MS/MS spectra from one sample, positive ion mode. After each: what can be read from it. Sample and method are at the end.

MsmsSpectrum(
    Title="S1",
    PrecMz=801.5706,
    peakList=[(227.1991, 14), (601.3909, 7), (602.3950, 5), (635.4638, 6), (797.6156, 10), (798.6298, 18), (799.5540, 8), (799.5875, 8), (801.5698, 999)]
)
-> Ion formula probably C42H82NaO12+. A better scan would help confirm this. Eluted at 8.8 min.

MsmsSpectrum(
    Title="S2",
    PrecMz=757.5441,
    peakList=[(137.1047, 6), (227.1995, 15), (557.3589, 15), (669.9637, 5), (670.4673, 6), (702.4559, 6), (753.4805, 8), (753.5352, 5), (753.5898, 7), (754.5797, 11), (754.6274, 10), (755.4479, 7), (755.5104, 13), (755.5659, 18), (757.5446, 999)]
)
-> Ion formula probably C40H78NaO11+. This ion alone may not settle the call. Eluted at 8.8 min.

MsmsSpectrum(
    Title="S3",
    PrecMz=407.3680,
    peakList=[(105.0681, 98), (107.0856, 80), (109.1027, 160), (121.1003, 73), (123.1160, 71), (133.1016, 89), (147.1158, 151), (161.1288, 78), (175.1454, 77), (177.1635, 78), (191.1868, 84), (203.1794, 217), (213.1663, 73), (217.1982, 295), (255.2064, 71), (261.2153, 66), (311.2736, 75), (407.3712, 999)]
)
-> Small ions: 147.1158 C11H15+, 133.1016 C10H13+, 123.1160 C9H15+, 121.1003 C9H13+, 107.0856 C8H11+. No confident formula. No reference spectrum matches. Eluted at 8.8 min.

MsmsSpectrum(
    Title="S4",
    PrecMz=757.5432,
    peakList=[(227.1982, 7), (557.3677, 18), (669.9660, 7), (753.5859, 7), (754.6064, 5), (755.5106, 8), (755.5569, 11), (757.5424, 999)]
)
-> Ion formula probably C40H78NaO11+. This ion alone may not settle the call. Eluted at 8.8 min.

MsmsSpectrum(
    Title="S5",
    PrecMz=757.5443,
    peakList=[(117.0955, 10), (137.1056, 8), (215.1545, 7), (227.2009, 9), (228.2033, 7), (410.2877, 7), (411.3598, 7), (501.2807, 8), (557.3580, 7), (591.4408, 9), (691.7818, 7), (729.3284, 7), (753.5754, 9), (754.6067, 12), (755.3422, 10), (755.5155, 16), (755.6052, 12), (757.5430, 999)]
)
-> Ion formula probably C40H78NaO11+. This ion alone may not settle the call. Eluted at 8.8 min.

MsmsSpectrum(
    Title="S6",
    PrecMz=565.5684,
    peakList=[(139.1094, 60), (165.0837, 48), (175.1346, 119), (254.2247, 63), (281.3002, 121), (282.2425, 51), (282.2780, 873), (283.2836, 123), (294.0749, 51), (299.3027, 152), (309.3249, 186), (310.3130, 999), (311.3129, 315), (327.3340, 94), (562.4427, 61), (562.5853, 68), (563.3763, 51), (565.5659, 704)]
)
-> Ion formula probably C36H73N2O2+. Eluted at 8.8 min.

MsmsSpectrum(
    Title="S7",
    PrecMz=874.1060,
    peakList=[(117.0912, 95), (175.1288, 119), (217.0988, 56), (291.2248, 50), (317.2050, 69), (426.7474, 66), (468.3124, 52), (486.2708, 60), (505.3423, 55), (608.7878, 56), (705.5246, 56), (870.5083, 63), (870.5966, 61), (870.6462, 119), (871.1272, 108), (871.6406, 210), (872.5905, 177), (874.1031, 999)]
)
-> Small ions: 117.0912 C6H13O2+. No confident formula. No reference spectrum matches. Eluted at 8.8 min.

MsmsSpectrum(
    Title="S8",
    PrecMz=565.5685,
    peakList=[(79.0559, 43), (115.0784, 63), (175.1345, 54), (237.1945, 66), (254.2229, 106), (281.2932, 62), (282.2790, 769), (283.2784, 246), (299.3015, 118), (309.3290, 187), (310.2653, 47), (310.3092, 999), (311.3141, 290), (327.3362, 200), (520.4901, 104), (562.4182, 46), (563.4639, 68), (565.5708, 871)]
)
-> Ranked ion formulas (unconfirmed): C36H73N2O2+ 0.14. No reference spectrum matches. Eluted at 8.8 min.
